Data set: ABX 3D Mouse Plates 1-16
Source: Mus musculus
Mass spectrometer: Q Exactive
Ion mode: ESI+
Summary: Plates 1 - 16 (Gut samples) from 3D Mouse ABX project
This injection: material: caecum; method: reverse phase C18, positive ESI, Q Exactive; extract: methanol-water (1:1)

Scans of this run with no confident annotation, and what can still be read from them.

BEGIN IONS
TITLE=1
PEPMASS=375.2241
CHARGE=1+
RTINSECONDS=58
70.0655 32 C4H8N+
72.0812 11 C4H10N+
74.0603 5 C3H8NO+
84.0446 5 C4H6NO+
84.0810 25 C5H10N+
86.0966 100 C5H12N+
87.0558 5 C3H7N2O+
87.1001 5
102.0552 11 C4H8NO2+
110.0716 4
116.0708 3
120.0807 3
128.0702 3
129.1027 17 C6H13N2O+
130.0865 14 C6H12NO2+
132.1017 10 C6H14NO2+
136.0758 5 C8H10NO+
147.1136 19 C6H15N2O2+
148.0605 3
157.1339 3
173.1305 4
181.0609 4 C8H9N2O3+
199.0712 3
199.1804 23 C11H23N2O+
200.1841 5
201.1239 6 C9H17N2O3+
216.0985 11 C8H14N3O4+
216.2490 3
217.0818 3
226.0822 3
227.1028 3
227.1762 9 C12H23N2O2+
244.0931 11 C9H14N3O5+
244.1311 3
357.2125 3
375.2283 3 C16H31N4O6+ precursor
END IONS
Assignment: Best ion formula, uncertain: C16H31N4O6+. Confidence 0.70.
Possible structures for C16H30N4O6 [M+H]+ (probability): isoleucylaspartyllysine, CCC(C)C(N)C(=O)NC(CC(=O)O)C(=O)NC(CCCCN)C(=O)O (0.09) | leucylaspartyllysine, CC(C)CC(N)C(=O)NC(CC(=O)O)C(=O)NC(CCCCN)C(=O)O (0.06) | aspartylisoleucyllysine, CCC(C)C(NC(=O)C(N)CC(=O)O)C(=O)NC(CCCCN)C(=O)O (0.03) | CCC(C)C(NC(=O)C(CO)NC=O)C(=O)NC(CCCCN)C(=O)O (in silico) (0.03) | none of these (0.79)

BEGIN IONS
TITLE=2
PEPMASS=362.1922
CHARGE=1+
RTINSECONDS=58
55.9759 3
56.0501 8 C3H6N+
60.9285 3
61.0573 4
70.0655 8 C4H8N+
72.0812 16 C4H10N+
74.0603 42 C3H8NO+
84.0448 16 C4H6NO+
84.0810 8 C5H10N+
86.0966 34 C5H12N+
101.0712 23 C4H9N2O+
102.0552 7 C4H8NO2+
110.0721 5 C5H8N3+
119.0812 4 C4H11N2O2+
129.1026 6 C6H13N2O+
130.0869 6 C6H12NO2+
132.1025 9 C6H14NO2+
140.0709 52 C7H10NO2+
141.0661 4
147.1131 7 C6H15N2O2+
159.0776 7 C6H11N2O3+
168.0663 27 C8H10NO3+
170.0453 6 C7H8NO4+
185.0928 9 C8H13N2O3+
197.1284 17 C10H17N2O2+
203.1029 100 C8H15N2O4+
231.0973 62 C9H15N2O5+
243.1344 21 C11H19N2O4+
329.6589 4
END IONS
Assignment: Tentatively Thr-Glu-Ile, CCC(C)C(NC(=O)C(CCC(=O)O)NC(=O)C(N)C(C)O)C(=O)O or a related isomer (C15H27N3O7, [M+H]+). Confidence 0.51.
Possible structures for C15H27N3O7 [M+H]+ (probability): Thr-Glu-Leu, CC(C)CC(NC(=O)C(CCC(=O)O)NC(=O)C(N)C(C)O)C(=O)O (0.25) | Thr-Glu-Ile, CCC(C)C(NC(=O)C(CCC(=O)O)NC(=O)C(N)C(C)O)C(=O)O (0.09) | none of these (0.66)

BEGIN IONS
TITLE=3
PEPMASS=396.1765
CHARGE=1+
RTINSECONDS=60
70.0657 5 C4H8N+
72.0811 48 C4H10N+
83.0386 4
84.0443 5 C4H6NO+
84.0811 7 C5H10N+
86.0966 24 C5H12N+
88.0396 9 C3H6NO2+
102.0555 6 C4H8NO2+
110.0712 8 C5H8N3+
120.0808 100 C8H10N+
129.1022 6 C6H13N2O+
136.0757 20 C8H10NO+
165.0551 5 C9H9O3+
169.0976 6 C8H13N2O2+
171.0768 5 C7H11N2O3+
186.0924 5 C12H12NO+
186.1243 6 C8H16N3O2+
187.1077 14 C8H15N2O3+
231.0986 5 C9H15N2O5+
249.1246 32 C13H17N2O3+
277.1181 8 C14H17N2O4+
347.0691 4
END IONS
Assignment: Tentatively Phe-Glu-Thr, CC(O)C(NC(=O)C(CCC(=O)O)NC(=O)C(N)Cc1ccccc1)C(=O)O or a related isomer (C18H25N3O7, [M+H]+). Confidence 0.52.
Possible structures for C18H25N3O7 [M+H]+ (probability): Phe-Glu-Thr, CC(O)C(NC(=O)C(CCC(=O)O)NC(=O)C(N)Cc1ccccc1)C(=O)O (0.40) | Glu-Phe-Thr, CC(O)C(NC(=O)C(Cc1ccccc1)NC(=O)C(N)CCC(=O)O)C(=O)O (0.20) | none of these (0.40)

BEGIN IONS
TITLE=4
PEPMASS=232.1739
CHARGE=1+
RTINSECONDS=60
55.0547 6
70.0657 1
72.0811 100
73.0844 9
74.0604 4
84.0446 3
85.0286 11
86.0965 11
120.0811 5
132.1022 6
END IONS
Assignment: C11H23N2O3+; most likely C11H22N2O3 as [M+H]+. No structure assigned. What was isolated is the M+1 isotope of that ion. Confidence 0.93.

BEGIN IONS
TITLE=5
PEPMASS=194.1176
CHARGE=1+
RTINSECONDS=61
58.0657 19 C3H8N+
59.0732 1
84.0809 1
107.0492 4 C7H7O+ (loss of C4H9NO)
135.0442 67 C8H7O2+ (loss of C3H9N)
136.0475 2
148.1117 1
170.9144 6
188.9248 13
194.1178 100 C11H16NO2+ precursor
END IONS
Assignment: Tentatively (4-carboxyphenyl)methyl-trimethylazanium, C[N+](C)(C)Cc1ccc(C(=O)O)cc1 or a related isomer (C11H16NO2, [M]+). Confidence 0.51.
Possible structures for C11H16NO2 [M]+ (probability): (4-carboxyphenyl)methyl-trimethylazanium, C[N+](C)(C)Cc1ccc(C(=O)O)cc1 (0.43) | (3-carboxyphenyl)methyl-trimethylazanium, C[N+](C)(C)Cc1cccc(C(=O)O)c1 (0.03) | none of these (0.54)

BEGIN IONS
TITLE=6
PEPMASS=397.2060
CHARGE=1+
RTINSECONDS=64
55.0633 5
70.0655 12 C4H8N+
72.0811 38 C4H10N+
84.0445 8 C4H6NO+
84.0806 22 C5H10N+
86.0965 31 C5H12N+
99.0706 5
102.0551 9 C4H8NO2+
107.0277 4
110.0714 12 C5H8N3+
120.0808 100 C8H10N+
121.0848 8
136.0759 21 C8H10NO+
169.0977 8 C8H13N2O2+
182.0809 9 C9H12NO3+
186.0923 9 C12H12NO+
187.1086 11
210.2501 5
213.0848 12 C7H14N2NaO4+
215.1021 6 C9H15N2O4+
219.7818 5
227.2093 6
240.2419 6
249.1230 27 C13H17N2O3+
284.1223 51 C10H19N3NaO5+
397.2064 75 C16H30N4NaO6+ precursor
END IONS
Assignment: Best ion formula, uncertain: C16H30N4NaO6+. A better scan would help confirm this. Confidence 0.69.

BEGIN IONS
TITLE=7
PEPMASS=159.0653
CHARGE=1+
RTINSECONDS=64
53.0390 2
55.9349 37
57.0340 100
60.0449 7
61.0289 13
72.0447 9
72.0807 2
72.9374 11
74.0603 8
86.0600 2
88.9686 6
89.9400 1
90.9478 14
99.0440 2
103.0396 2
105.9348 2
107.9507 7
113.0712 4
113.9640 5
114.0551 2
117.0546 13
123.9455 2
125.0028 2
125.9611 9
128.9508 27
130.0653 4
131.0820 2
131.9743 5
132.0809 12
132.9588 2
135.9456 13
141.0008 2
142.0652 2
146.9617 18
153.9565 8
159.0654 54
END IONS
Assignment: Best ion formula, uncertain: C7H11O4+.

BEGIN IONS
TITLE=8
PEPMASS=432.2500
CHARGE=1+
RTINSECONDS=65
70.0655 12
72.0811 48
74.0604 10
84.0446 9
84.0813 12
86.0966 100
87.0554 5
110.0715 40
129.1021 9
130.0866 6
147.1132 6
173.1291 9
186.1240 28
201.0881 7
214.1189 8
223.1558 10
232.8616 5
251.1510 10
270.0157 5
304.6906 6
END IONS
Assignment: Low-mass fragments fit 147.1132 C6H15N2O2+, 130.0866 C6H12NO2+, 87.0554 C3H7N2O+, 86.0966 C5H12N+, 84.0813 C5H10N+, 84.0446 C4H6NO+, 74.0604 C3H8NO+, 72.0811 C4H10N+, 70.0655 C4H8N+. Commonly read as 86.0966 (leucine or isoleucine immonium), though other structures fit. Ranked ion formulas (unconfirmed): C23H34N3O5+ 0.14. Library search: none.

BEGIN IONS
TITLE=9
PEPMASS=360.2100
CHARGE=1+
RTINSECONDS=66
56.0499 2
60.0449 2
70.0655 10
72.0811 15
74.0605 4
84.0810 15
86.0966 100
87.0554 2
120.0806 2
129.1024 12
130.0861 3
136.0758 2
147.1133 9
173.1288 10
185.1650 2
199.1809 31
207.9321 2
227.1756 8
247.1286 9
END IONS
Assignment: Low-mass fragments fit 147.1133 C6H15N2O2+, 129.1024 C6H13N2O+, 86.0966 C5H12N+, 84.0810 C5H10N+, 72.0811 C4H10N+, 70.0655 C4H8N+. Commonly read as 86.0966 (leucine or isoleucine immonium), 84.0810 (lysine or pipecolate immonium), though other structures fit. No confident formula. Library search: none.

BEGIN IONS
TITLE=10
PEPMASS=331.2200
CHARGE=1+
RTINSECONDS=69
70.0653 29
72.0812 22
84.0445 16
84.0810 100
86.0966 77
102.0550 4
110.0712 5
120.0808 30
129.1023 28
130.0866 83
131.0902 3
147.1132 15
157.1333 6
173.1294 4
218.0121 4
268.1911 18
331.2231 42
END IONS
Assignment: Low-mass fragments fit 147.1132 C6H15N2O2+, 130.0866 C6H12NO2+, 120.0808 C8H10N+, 86.0966 C5H12N+, 84.0810 C5H10N+, 84.0445 C4H6NO+, 72.0812 C4H10N+, 70.0653 C4H8N+. Commonly read as 120.0808 (phenylalanine immonium), 86.0966 (leucine or isoleucine immonium), 84.0810 (lysine or pipecolate immonium), though other structures fit. No confident formula. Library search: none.

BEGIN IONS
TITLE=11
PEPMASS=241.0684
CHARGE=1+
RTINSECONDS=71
57.0340 2
70.0653 2
84.0446 4
86.0964 4
129.1026 3
159.0655 31 C7H11O4+ (loss of C2H3NaO2)
162.0544 4
181.0474 100 C7H10NaO4+ (loss of C2H4O2)
182.0511 2
184.9675 2
241.0682 65 C9H14NaO6+ precursor
END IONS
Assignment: [M+Na]+ of C9H14O6; best candidate, uncertain: triacetin, CC(=O)OCC(COC(C)=O)OC(C)=O. Class: Glycerolipids. Confidence 0.69.
Possible structures for C9H14O6 [M+Na]+ (probability): triacetin, CC(=O)OCC(COC(C)=O)OC(C)=O (0.69) | none of these (0.31)

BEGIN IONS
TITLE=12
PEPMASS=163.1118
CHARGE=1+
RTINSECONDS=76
51.0327 3
55.9349 5
71.0662 3
74.0524 3
80.9453 4
107.0851 3
111.1389 3
116.9661 5
119.0491 3
121.0648 100 C8H9O+ (loss of C3H6)
123.1375 3
134.1049 4
135.9453 5
139.9819 30
140.0290 3
163.1121 46 C11H15O+ precursor
END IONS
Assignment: C11H15O+; most likely C11H14O as [M+H]+. No structure assigned. Confidence 0.89.
Possible structures for C11H14O [M+H]+ (probability): 4'-Isopropylacetophenone, CC(=O)c1ccc(C(C)C)cc1 (0.44) | none of these (0.56)

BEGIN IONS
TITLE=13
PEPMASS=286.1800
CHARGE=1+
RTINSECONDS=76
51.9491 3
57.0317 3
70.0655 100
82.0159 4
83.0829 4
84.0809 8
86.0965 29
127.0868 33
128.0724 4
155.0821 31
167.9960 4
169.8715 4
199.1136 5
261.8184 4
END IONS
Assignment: Low-mass fragments fit 86.0965 C5H12N+, 84.0809 C5H10N+, 70.0655 C4H8N+. Commonly read as 86.0965 (leucine or isoleucine immonium), 70.0655 (proline immonium), though other structures fit. No confident formula. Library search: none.

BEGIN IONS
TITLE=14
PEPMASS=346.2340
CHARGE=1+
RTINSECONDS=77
62.9913 2
70.0655 14 C4H8N+
72.0810 17 C4H10N+
74.0600 4
76.9305 3
84.0808 4
86.0966 100 C5H12N+
87.1000 4
116.0704 3
120.0807 4
126.0647 3
129.1021 11 C6H13N2O+
130.0499 3
140.0933 3
147.1129 6 C6H15N2O2+
183.9516 3
199.1808 31 C11H23N2O+
215.1396 6 C10H19N2O3+
227.1761 7 C12H23N2O2+
233.1506 3
END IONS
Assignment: Tentatively Leu-Leu-Thr, CC(C)CC(N)C(=O)NC(CC(C)C)C(=O)NC(C(=O)O)C(C)O or a related isomer (C16H31N3O5, [M+H]+). Confidence 0.50.

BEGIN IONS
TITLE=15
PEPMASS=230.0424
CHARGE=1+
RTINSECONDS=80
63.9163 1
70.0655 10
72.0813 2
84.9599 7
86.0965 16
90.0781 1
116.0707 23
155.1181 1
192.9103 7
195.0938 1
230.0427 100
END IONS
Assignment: Best ion formula, uncertain: C10H9NNaO4+. Another ion of the same compound would help confirm this.

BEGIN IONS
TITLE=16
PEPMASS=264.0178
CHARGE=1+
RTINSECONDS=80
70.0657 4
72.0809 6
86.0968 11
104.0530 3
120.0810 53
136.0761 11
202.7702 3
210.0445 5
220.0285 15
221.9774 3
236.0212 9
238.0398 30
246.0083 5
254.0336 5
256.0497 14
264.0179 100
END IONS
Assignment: Neutral losses: CO2 to 220.0285. Low-mass fragments fit 70.0657 C4H8N+. No confident formula. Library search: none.
